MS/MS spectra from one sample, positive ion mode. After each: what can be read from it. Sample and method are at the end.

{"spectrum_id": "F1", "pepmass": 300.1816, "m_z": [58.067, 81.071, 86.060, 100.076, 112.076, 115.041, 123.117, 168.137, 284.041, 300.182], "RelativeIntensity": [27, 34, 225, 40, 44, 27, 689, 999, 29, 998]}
Best ion formula, uncertain: C15H26NO5+. This spectrum alone may not be enough to confirm it. (p = 0.71). Retention time: 16.6 min.
Peak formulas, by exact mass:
- 123.117 C9H15+
- 168.137 C10H18NO+
- 300.182 C15H26NO5+ (precursor)

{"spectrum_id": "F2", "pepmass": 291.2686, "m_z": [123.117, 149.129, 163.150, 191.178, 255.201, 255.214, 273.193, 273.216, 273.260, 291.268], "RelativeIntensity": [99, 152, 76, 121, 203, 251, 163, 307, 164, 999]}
Best ion formula, uncertain: C20H35O+. Retention time: 16.6 min.

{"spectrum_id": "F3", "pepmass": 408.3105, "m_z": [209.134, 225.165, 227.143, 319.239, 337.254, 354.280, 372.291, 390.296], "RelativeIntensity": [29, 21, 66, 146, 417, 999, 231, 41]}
Tentatively CC(CCC(N)=O)C1CCC2C3C(O)CC4CC(O)CCC4(C)C3CC(O)C12C (C24H41NO4, [M+H]+). Class: Steroids and steroid derivatives. (p = 0.56). Retention time: 16.7 min.
Possible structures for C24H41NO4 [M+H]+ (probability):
- CC(CCC(N)=O)C1CCC2C3C(O)CC4CC(O)CCC4(C)C3CC(O)C12C, p=0.56
- CC(CCC(=O)O)C1CCC2C3C(O)CC4CC(N)CCC4(C)C3CC(O)C12C, p=0.06
- other, p=0.38
Peak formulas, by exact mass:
- 337.254 C24H33O+ (H9NO3 lost)
- 354.280 C24H36NO+ (3 H2O lost)
- 372.291 C24H38NO2+ (2 H2O lost)

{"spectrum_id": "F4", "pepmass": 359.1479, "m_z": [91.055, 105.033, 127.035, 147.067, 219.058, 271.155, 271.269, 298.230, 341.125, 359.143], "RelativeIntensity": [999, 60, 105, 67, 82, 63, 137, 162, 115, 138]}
C20H23O6+; most likely C20H22O6 as [M+H]+. No structure assigned. This scan alone may not settle the call. (p = 0.76). Retention time: 16.6 min.
Possible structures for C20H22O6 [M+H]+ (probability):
- OCC(O)C1OC(c2ccccc2)OC2COC(c3ccccc3)OC21, p=0.24
- OCC1OC(c2ccccc2)OC2C(CO)OC(c3ccccc3)OC12, p=0.09
- OC1C(OCc2ccccc2)OC2COC(c3ccccc3)OC2C1O, p=0.08
- OC1OC2COC(c3ccccc3)OC2C(OCc2ccccc2)C1O, p=0.04
- OCC1OC(c2ccccc2)OC2C(O)COC(c3ccccc3)OC12, p=0.04
- other, p=0.51
Peak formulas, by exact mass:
- 91.055 C7H7+
- 105.033 C7H5O+

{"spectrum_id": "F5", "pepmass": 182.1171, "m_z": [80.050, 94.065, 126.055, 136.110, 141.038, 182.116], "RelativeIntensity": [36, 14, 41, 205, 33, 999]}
The ion is C10H16NO2+. This scan alone may not settle the call. Retention time: 16.6 min.

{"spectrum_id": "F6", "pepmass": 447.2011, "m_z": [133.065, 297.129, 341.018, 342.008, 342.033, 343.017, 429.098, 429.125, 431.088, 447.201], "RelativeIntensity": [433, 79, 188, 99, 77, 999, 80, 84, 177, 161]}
Best ion formula, uncertain: C24H31O8+. This scan alone may not settle the call. Some main peaks are unassigned, so the spectrum may be mixed. Retention time: 16.6 min.

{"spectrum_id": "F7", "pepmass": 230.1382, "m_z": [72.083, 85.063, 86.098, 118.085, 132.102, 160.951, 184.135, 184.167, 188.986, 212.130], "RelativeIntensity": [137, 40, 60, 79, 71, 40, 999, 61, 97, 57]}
Formula candidates: C11H20NO4+ 0.96. The first would be C11H19NO4 as [M+H]+. Under C11H20NO4+: assigned ions: 212.130 C11H18NO3+, 184.135 C10H18NO2+, 132.102 C6H14NO2+, 118.085 C5H12NO2+. Retention time: 16.6 min.

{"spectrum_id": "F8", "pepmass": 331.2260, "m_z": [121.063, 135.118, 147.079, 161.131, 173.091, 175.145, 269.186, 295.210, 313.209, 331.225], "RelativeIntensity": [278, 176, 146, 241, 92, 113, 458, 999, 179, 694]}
Best ion formula, uncertain: C21H31O3+. This scan alone may not settle the call. Some main peaks are unassigned, so the spectrum may be mixed. Retention time: 16.6 min.

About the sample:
Sample origin: Aspergillus sydowii
Acquired on: TripleTOF 5600
Study design: Aspergillus sydowii was grown at optimal (1 M) and saturated (5.13 M) NaCl to study the metabolome under hypersaline stress. Culture supernatants were compared with their matching salt media controls without the fungus.
Strain: EXF-12860
Method: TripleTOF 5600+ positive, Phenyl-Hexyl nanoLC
Treatment: 1 M NaCl (optimal)
Time: 4 days
Material: culture supernatant
Study: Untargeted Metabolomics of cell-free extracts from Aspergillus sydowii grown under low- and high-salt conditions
